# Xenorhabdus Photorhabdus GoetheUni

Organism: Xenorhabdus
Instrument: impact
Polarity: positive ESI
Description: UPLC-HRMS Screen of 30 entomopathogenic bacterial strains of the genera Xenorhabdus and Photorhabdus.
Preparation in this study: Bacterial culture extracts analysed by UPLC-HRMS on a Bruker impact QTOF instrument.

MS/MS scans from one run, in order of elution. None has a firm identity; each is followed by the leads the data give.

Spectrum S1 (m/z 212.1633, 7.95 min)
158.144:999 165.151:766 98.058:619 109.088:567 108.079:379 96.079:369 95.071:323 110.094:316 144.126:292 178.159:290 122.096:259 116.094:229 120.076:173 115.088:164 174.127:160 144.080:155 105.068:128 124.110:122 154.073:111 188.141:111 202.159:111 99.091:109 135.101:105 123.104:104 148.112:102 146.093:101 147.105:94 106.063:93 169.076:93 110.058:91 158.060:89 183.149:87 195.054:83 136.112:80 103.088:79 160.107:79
Tentative composition C12H22NO2+. Confidence 0.63.

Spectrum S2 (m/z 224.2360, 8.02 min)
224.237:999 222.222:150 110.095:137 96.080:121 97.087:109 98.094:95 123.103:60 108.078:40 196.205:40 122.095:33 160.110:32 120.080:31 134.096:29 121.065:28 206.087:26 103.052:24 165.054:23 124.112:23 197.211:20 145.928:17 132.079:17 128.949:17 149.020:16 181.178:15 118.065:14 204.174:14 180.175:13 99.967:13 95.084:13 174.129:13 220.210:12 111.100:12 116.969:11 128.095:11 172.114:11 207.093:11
Neutral losses: C2H4 to 196.205. Tentative composition C15H30N+. This scan alone may not settle the call. Confidence 0.74.

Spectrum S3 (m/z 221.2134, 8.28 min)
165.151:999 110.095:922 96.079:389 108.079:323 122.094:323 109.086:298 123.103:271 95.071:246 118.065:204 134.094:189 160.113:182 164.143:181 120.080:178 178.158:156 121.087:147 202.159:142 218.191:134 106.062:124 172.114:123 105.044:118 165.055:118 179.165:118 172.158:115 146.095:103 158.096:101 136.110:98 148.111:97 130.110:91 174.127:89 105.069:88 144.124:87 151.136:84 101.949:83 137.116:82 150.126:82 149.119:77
Neutral losses: C3H6 to 179.165, C4H8 to 165.151. Low-mass fragments fit 164.143 C11H18N+.
